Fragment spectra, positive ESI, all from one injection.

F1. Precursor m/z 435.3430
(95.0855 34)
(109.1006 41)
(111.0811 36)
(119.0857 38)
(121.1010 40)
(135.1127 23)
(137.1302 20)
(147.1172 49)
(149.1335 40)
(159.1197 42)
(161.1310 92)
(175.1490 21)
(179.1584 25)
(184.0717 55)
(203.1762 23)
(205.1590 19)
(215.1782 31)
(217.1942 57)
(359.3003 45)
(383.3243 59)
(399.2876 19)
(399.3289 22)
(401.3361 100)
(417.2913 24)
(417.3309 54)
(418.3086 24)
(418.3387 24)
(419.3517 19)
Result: Mass differences fit H2O to 417.3309. Tentative formulas, best first: C22H47N2O6+ (84% of fragment height). It comes off at 6.0 min.

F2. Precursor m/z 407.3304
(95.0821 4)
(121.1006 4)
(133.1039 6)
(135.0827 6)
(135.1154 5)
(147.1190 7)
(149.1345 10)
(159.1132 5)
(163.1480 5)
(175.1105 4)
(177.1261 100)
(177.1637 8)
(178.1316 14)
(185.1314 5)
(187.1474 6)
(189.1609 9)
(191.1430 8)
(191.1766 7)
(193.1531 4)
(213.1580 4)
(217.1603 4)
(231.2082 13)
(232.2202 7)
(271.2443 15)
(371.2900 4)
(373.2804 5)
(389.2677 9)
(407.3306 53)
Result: Ion formula probably C29H43O+. Confidence 0.72. It comes off at 6.1 min.
Peak assignments: 407.3306 precursor; 271.2443 C20H31+ loss of C9H12O; 231.2082 C17H27+ loss of C12H16O; 217.1603 C15H21O+ loss of C14H22; 191.1430 C13H19O+; 187.1474 C14H19+; 185.1314 C14H17+; 177.1261 C12H17O+; 175.1105 C12H15O+

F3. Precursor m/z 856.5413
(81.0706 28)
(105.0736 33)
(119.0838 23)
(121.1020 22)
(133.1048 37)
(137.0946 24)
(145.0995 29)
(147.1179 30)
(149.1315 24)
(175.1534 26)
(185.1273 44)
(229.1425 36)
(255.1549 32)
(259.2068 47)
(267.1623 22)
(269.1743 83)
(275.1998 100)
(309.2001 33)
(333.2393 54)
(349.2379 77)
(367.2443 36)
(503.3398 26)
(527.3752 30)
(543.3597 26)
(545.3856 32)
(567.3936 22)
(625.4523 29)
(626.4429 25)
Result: Fragments with one fitting formula: 81.0706 C6H9+. It comes off at 7.3 min.

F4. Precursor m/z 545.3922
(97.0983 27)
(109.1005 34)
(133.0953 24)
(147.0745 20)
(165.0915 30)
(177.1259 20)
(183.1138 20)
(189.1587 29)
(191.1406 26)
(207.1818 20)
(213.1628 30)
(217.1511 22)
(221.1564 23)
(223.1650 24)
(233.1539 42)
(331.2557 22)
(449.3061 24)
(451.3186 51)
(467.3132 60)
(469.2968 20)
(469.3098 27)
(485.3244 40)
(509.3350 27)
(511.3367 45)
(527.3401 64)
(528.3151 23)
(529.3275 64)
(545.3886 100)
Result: Ion formula probably C32H53N2O5+. This ion alone may not settle the call. Confidence 0.56. It comes off at 7.3 min.
Peak assignments: 545.3886 precursor; 485.3244 C30H45O5+ loss of C2H8N2; 467.3132 C30H43O4+ loss of C2H10N2O; 449.3061 C30H41O3+ loss of C2H12N2O2; 331.2557 C17H35N2O4+; 233.1539 C15H21O2+; 223.1650 C9H23N2O4+; 213.1628 C16H21+; 183.1138 C9H15N2O2+; 177.1259 C12H17O+; 165.0915 C10H13O2+; 147.0745 C5H11N2O3+; 133.0953 C5H13N2O2+; 109.1005 C8H13+

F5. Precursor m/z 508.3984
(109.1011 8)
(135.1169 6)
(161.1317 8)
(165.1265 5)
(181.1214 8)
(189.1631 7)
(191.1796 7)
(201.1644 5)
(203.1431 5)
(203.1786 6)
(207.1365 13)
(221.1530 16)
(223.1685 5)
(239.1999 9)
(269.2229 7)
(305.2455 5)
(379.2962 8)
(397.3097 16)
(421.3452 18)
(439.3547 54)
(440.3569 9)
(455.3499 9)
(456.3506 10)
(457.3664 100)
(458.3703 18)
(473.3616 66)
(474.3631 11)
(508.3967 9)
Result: Ion C30H54NO5+, likely [M+NH4]+ of C30H50O5; structure open. It comes off at 5.0 min.

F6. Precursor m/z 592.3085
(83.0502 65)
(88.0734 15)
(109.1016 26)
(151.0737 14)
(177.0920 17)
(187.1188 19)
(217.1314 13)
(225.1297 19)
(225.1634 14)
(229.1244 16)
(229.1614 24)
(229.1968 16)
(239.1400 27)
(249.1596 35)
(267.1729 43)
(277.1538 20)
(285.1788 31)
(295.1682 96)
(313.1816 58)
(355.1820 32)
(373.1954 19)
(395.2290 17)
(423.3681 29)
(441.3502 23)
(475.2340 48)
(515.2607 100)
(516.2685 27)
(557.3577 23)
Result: Fragments with one fitting formula: 109.1016 C8H13+. It comes off at 7.1 min.

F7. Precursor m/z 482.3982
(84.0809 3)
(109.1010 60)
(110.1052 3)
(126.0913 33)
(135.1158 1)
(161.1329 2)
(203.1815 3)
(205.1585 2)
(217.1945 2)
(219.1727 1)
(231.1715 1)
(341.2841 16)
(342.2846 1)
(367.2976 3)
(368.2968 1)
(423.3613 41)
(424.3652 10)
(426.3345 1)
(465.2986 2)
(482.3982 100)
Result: Ion formula probably C32H52NO2+. This ion alone may not settle the call. Confidence 0.77. It comes off at 6.3 min.
Peak assignments: 482.3982 precursor; 423.3613 C30H47O+ loss of C2H5NO; 367.2976 C26H39O+ loss of C6H13NO; 341.2841 C24H37O+ loss of C8H15NO; 205.1585 C14H21O+; 126.0913 C7H12NO+; 109.1010 C8H13+; 84.0809 C5H10N+

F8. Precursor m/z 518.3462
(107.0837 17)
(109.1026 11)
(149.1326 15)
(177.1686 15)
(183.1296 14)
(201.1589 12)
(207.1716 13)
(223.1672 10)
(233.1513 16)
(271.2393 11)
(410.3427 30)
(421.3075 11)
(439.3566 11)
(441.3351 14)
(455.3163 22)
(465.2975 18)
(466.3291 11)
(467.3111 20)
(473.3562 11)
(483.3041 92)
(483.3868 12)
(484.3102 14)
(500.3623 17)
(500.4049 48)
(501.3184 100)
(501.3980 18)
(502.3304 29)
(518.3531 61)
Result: Ion formula probably C30H48NO6+. Confidence 0.57. It comes off at 5.9 min.
Peak assignments: 501.3184 C30H45O6+ loss of NH3; 483.3041 C30H43O5+ loss of H2O + NH3; 465.2975 C30H41O4+ loss of 2 H2O + NH3; 455.3163 C29H43O4+ loss of CH5NO2; 441.3351 C29H45O3+ loss of CH3NO3; 421.3075 C29H41O2+ loss of CH7NO4; 410.3427 C28H44NO+ loss of C2H4O5; 271.2393 C20H31+; 233.1513 C15H21O2+; 223.1672 C14H23O2+; 207.1716 C14H23O+; 109.1026 C8H13+; 107.0837 C8H11+

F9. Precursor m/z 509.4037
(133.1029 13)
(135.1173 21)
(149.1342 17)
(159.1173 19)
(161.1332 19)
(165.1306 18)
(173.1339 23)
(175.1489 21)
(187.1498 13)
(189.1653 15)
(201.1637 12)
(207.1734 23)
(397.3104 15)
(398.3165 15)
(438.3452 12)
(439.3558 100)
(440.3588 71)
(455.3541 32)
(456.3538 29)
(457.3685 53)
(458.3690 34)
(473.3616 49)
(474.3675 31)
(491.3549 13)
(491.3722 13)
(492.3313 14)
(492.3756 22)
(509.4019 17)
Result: Ion C30H54NO5+, likely [M+NH4]+ of C30H50O5; structure open. What was isolated is the M+1 isotope of that ion. Confidence 0.70. It comes off at 6.0 min.

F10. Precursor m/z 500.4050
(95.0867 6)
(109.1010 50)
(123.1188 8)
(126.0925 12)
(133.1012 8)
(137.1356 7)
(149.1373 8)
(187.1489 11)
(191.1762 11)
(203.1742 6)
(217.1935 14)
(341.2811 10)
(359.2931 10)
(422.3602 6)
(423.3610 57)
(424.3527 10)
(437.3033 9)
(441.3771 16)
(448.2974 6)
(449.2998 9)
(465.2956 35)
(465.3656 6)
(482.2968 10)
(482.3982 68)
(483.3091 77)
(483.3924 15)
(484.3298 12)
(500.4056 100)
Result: The ion is C30H55NNaO3+. This ion alone may not settle the call. Confidence 0.98. It comes off at 6.9 min.
Peak assignments: 500.4056 precursor; 482.3982 C30H53NNaO2+ loss of H2O; 422.3602 C24H49NNaO3+ loss of C6H6; 341.2811 C22H38NaO+ loss of C8H17NO2; 187.1489 C14H19+; 133.1012 C10H13+; 126.0925 C7H12NO+; 109.1010 C8H13+; 95.0867 C7H11+

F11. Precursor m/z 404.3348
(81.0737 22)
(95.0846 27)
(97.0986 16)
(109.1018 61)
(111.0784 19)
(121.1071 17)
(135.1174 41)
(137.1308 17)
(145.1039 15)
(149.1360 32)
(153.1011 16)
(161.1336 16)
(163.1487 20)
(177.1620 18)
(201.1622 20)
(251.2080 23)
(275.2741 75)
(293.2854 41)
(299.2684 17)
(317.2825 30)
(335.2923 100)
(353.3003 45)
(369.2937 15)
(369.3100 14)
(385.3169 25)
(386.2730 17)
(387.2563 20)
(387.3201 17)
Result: Tentative formulas, best first: C22H46NO5+ (75% of fragment height). The first would be C22H42O5 as [M+NH4]+. If C22H46NO5+: main product ions: 293.2854 C20H37O+, 275.2741 C20H35+, 201.1622 C15H21+, 137.1308 C10H17+, 111.0784 C7H11O+, 109.1018 C8H13+, 95.0846 C7H11+. It comes off at 7.3 min.

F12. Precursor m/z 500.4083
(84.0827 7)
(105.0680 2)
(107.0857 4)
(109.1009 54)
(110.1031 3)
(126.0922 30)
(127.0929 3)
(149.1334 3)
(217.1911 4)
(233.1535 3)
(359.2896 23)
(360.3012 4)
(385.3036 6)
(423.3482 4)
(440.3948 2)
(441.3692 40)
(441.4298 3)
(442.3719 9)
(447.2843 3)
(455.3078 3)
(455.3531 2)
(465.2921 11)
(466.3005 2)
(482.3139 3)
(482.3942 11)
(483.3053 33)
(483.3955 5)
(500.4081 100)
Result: Ion formula probably C32H54NO3+. Confidence 0.80. It comes off at 6.5 min.
Peak assignments: 500.4081 precursor; 482.3942 C32H52NO2+ loss of H2O; 455.3531 C30H47O3+ loss of C2H7N; 441.3692 C30H49O2+ loss of C2H5NO; 359.2896 C24H39O2+ loss of C8H15NO; 233.1535 C15H21O2+; 126.0922 C7H12NO+; 109.1009 C8H13+; 107.0857 C8H11+; 105.0680 C8H9+

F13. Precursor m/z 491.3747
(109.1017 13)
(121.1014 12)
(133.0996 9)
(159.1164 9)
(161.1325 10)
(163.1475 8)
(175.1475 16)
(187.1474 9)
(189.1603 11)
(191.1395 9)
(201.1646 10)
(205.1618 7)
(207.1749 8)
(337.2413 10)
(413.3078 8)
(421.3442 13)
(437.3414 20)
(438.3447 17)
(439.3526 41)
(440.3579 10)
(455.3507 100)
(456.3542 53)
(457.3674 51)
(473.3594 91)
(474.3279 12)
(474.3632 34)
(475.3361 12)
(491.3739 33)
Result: Ion formula probably C30H51O5+. Confidence 0.76. It comes off at 5.2 min.
Peak assignments: 491.3739 precursor; 475.3361 C29H47O5+ loss of CH4; 473.3594 C30H49O4+ loss of H2O; 455.3507 C30H47O3+ loss of 2 H2O; 437.3414 C30H45O2+ loss of 3 H2O; 413.3078 C27H41O3+ loss of C3H10O2; 207.1749 C14H23O+; 201.1646 C15H21+; 187.1474 C14H19+; 175.1475 C13H19+; 159.1164 C12H15+; 133.0996 C10H13+; 109.1017 C8H13+

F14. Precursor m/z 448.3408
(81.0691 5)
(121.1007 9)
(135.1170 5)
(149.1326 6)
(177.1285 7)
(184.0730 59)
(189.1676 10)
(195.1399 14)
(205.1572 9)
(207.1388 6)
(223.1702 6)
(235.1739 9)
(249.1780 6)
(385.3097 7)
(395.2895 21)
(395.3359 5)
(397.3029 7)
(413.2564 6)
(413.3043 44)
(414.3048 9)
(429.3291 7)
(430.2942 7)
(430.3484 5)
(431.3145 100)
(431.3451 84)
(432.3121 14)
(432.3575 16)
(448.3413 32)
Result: Mass differences fit NH3 to 431.3145, H2O + NH3 to 413.3043. It comes off at 7.1 min.

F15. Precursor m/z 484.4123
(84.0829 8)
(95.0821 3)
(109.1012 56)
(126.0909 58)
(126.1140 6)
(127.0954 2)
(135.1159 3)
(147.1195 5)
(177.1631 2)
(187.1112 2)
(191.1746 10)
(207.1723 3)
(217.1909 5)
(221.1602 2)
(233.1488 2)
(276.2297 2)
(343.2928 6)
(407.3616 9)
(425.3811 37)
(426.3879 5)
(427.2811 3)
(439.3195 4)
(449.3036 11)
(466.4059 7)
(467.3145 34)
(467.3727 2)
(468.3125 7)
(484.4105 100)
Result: Ion C32H54NO2+, likely [M+H]+ of C32H53NO2; structure open. Confidence 0.85. It comes off at 5.1 min.
Peak assignments: 484.4105 precursor; 466.4059 C32H52NO+ loss of H2O; 425.3811 C30H49O+ loss of C2H5NO; 407.3616 C30H47+ loss of C2H7NO2; 276.2297 C18H30NO+; 207.1723 C14H23O+; 187.1112 C13H15O+; 126.0909 C7H12NO+; 109.1012 C8H13+

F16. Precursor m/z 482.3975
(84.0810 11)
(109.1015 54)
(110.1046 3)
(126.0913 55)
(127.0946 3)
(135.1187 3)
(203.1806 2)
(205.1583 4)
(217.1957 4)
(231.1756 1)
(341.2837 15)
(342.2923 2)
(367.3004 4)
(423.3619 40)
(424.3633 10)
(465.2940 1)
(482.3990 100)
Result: Tentative formulas, best first: C32H52NO2+ (78% of fragment height). The first would be C32H51NO2 as [M+H]+. If C32H52NO2+: fragments: 423.3619 C30H47O+, 367.3004 C26H39O+, 341.2837 C24H37O+, 217.1957 C16H25+, 205.1583 C14H21O+, 126.0913 C7H12NO+, 109.1015 C8H13+, 84.0810 C5H10N+. It comes off at 6.0 min.

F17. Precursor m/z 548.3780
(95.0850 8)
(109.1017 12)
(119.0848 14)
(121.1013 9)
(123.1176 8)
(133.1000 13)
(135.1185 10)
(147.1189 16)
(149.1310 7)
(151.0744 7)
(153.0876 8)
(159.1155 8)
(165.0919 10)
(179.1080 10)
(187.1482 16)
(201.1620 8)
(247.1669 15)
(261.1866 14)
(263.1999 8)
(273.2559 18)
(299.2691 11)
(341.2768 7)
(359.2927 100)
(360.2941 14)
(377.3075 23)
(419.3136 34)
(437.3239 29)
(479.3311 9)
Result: Fragments with one fitting formula: 109.1017 C8H13+. It comes off at 5.7 min.

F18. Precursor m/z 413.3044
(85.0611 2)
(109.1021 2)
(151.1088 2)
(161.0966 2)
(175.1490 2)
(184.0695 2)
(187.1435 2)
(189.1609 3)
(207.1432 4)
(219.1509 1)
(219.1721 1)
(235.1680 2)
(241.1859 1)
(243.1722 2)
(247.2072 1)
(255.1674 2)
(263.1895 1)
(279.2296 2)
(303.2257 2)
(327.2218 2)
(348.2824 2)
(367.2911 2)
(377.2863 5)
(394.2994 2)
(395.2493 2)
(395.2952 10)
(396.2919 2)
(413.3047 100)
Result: Ion formula probably C27H41O3+. It comes off at 5.6 min.

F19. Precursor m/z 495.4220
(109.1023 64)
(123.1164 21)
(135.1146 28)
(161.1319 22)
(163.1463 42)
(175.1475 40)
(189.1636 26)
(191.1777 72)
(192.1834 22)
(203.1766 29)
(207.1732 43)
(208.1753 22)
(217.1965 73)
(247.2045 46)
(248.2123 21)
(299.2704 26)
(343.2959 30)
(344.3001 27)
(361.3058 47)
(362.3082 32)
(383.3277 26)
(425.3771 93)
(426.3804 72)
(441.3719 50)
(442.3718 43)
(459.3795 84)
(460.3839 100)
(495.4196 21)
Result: Ion formula probably C30H56NO4+. What was isolated is the M+1 isotope of that ion. Confidence 0.89. It comes off at 7.4 min.

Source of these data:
Organism: Euphorbia fiherenensis
Instrument: Maxis II q-TOF
Preparation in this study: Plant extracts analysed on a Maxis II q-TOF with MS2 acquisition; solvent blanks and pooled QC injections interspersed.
Project: Various plant parts
